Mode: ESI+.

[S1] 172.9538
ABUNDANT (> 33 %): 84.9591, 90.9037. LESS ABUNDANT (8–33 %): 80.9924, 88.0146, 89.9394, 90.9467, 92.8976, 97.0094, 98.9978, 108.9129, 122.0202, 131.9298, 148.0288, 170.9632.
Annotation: Reads as inorganic or metal-containing ion. RT = 1.9 min

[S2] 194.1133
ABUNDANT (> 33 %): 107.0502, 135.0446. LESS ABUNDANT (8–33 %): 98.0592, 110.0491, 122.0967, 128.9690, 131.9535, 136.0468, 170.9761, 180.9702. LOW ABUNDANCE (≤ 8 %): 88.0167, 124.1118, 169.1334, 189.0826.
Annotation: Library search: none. Formula: undetermined. Small ions: 124.1118 C8H14N+. RT = 3.0 min

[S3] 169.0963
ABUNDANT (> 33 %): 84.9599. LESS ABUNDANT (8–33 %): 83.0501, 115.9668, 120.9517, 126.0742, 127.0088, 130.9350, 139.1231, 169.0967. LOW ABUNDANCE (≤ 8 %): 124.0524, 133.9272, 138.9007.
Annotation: Ion formula probably C8H13N2O2+. This scan alone may not settle the call. Much of the strong signal is not assigned to this ion. RT = 1.1 min

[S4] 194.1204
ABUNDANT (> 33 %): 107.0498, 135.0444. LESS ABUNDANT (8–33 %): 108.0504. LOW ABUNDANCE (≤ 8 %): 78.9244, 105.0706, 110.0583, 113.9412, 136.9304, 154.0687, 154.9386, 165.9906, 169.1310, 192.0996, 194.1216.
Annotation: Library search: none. Formula: undetermined. RT = 5.0 min

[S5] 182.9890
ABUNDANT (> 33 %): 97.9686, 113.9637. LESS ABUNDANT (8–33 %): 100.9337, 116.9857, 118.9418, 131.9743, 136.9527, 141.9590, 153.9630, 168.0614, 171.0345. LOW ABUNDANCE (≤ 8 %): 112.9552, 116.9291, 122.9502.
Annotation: Reads as inorganic or metal-containing ion. RT = 2.0 min

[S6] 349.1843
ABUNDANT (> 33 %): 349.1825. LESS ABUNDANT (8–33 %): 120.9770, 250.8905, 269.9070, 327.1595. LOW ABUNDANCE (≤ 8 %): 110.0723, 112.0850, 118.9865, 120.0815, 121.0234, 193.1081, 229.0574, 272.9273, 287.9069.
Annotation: Ion formula probably C18H23F2N4O+. This scan alone may not settle the call. RT = 2.4 min

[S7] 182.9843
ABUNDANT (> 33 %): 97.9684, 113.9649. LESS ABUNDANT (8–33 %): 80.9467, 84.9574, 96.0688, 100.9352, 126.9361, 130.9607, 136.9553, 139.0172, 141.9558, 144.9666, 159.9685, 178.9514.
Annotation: Reads as inorganic or metal-containing ion. RT = 1.6 min

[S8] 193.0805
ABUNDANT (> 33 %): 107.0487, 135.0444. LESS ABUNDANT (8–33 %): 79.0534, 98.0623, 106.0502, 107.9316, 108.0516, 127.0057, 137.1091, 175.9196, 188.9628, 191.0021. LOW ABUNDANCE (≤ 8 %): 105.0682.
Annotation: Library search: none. Formula: undetermined. Small ions: 106.0502 C3H8NO3+, 79.0534 C6H7+. RT = 2.5 min

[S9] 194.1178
ABUNDANT (> 33 %): 107.0494 [C7H7O+], 135.0439 [C8H7O2+]. LESS ABUNDANT (8–33 %): 136.0503. LOW ABUNDANCE (≤ 8 %): 79.0522, 87.9778, 98.0598 [C5H8NO+], 120.9835, 125.9433, 128.0203, 131.9485, 133.9547, 153.0215, 157.0000, 166.1066.
Annotation: The ion is C11H16NO2+. This scan alone may not settle the call. RT = 3.1 min

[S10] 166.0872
ABUNDANT (> 33 %): 103.0538 [C8H7+], 120.0814 [C8H10N+]. LESS ABUNDANT (8–33 %): 84.9595, 120.0266. LOW ABUNDANCE (≤ 8 %): 79.0580, 80.9445, 83.9412, 90.9465, 93.0688, 98.9586, 100.9304, 121.0842, 133.0625.
Annotation: Tentatively Phenylalanine, NC(Cc1ccccc1)C(=O)O (C9H11NO2, [M+H]+). This scan alone may not settle the call. RT = 1.0 min.
Chance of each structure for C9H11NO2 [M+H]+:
  Phenylalanine, NC(Cc1ccccc1)C(=O)O: 61%
  not listed: 39%

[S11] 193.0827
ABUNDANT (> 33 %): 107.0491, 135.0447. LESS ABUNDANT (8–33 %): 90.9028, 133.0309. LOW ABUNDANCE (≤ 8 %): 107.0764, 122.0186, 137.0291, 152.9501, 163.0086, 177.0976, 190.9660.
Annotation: Ion formula probably C9H14NaO3+. This scan alone may not settle the call. RT = 2.5 min

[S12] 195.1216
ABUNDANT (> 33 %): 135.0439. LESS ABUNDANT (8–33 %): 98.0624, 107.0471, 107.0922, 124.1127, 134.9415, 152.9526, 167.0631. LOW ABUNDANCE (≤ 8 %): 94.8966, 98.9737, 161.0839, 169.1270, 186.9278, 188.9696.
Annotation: Ion formula probably C11H16NO2+. What was isolated is the M+1 isotope of that ion. RT = 3.5 min

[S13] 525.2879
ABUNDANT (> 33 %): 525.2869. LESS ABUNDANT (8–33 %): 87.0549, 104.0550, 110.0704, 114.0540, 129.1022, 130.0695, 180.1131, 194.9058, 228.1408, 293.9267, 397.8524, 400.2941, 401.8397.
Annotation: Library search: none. Formula: undetermined. Small ions: 110.0704 C5H8N3+, 87.0549 C3H7N2O+. Possible markers: 110.0704 (histidine immonium). RT = 2.6 min

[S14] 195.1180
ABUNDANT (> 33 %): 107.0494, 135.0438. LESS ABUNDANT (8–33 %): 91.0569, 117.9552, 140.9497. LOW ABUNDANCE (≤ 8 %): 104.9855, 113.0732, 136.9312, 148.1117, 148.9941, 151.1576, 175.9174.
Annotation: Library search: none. Formula: undetermined. RT = 3.3 min

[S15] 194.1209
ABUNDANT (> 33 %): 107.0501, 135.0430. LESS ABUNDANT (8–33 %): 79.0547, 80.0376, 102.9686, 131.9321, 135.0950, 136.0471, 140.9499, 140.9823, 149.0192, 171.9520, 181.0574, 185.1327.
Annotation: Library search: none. Formula: undetermined. RT = 1.8 min

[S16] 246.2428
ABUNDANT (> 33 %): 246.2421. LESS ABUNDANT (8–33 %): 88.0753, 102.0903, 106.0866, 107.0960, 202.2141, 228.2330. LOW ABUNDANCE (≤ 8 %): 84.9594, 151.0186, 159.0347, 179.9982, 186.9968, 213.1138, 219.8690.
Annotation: Ion C14H32NO2+, likely [M+H]+ of C14H31NO2; structure open. RT = 3.6 min

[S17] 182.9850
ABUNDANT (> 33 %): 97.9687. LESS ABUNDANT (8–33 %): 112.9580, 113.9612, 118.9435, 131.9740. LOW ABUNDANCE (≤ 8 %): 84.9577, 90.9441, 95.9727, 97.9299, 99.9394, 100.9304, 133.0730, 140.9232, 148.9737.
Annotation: Reads as inorganic or metal-containing ion. RT = 2.2 min

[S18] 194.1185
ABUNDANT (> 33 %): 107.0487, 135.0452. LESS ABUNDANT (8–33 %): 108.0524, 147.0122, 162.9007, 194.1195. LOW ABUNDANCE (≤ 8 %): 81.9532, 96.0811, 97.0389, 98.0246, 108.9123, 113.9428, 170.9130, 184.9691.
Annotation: The ion is C11H16NO2+. This scan alone may not settle the call. RT = 1.5 min

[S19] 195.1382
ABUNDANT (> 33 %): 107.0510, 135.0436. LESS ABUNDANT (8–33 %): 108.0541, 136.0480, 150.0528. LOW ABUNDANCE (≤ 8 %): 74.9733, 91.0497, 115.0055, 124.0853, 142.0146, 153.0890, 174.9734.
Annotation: Ion formula probably C12H19O2+. This scan alone may not settle the call. Much of the strong signal is not assigned to this ion. RT = 4.7 min

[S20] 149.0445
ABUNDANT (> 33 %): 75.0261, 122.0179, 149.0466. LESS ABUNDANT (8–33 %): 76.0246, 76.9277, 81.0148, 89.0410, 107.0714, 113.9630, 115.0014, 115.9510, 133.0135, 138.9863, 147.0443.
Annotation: Ion formula probably C6H13S2+. This scan alone may not settle the call. Much of the strong signal is not assigned to this ion. RT = 2.9 min

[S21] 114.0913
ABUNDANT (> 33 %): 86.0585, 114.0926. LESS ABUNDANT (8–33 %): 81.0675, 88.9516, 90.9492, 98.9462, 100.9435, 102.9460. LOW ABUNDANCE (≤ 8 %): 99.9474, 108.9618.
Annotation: Ion formula probably C6H12NO+. Much of the strong signal is not assigned to this ion. RT = 2.3 min

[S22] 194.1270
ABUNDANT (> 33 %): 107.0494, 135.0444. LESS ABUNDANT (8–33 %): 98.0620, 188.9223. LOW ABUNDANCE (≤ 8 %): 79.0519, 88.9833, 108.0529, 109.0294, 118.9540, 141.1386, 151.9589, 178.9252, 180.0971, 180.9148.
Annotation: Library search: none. Formula: undetermined. Small ions: 141.1386 C8H17N2+. RT = 2.0 min

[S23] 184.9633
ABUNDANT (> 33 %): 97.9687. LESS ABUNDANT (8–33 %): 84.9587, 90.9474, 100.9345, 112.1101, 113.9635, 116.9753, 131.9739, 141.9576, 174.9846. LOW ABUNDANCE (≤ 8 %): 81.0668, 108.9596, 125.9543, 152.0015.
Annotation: Reads as inorganic or metal-containing ion. RT = 1.1 min

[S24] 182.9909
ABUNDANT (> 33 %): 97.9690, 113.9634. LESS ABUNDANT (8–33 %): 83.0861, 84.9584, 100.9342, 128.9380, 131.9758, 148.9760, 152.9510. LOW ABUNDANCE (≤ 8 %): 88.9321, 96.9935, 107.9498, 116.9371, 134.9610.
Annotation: Reads as inorganic or metal-containing ion. RT = 2.1 min

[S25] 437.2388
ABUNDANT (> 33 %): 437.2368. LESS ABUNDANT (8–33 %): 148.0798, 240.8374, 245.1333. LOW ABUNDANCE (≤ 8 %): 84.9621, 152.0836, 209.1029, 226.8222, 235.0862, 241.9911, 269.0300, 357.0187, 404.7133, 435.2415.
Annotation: Ion formula probably C19H34N4NaO6+. Another ion of the same compound would help confirm this. RT = 2.5 min

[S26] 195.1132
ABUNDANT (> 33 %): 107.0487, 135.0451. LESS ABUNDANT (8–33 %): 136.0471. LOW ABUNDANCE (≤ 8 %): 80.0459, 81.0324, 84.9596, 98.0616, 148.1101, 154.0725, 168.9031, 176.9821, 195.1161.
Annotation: The ion is C10H15N2O2+. This scan alone may not settle the call. RT = 4.3 min

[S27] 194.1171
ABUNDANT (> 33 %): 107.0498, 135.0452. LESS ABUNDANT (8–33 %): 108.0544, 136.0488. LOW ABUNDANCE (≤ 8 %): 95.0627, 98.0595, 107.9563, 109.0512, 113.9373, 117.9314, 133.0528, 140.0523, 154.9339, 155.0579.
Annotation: The ion is C11H16NO2+. This scan alone may not settle the call. RT = 4.1 min

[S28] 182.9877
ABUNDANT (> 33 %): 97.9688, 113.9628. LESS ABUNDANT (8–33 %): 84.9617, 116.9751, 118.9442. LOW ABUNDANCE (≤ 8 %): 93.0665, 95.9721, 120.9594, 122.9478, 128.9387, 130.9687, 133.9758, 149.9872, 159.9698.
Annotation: Reads as inorganic or metal-containing ion. RT = 1.2 min

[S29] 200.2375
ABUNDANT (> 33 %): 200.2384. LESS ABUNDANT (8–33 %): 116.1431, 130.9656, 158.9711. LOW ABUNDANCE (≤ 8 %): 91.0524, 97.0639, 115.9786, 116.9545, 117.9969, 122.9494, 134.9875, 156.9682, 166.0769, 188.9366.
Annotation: The ion is C13H30N+. RT = 3.8 min

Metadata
Mass spectrometer: maXis
Method: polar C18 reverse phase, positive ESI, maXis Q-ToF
Run type: blank
Dataset: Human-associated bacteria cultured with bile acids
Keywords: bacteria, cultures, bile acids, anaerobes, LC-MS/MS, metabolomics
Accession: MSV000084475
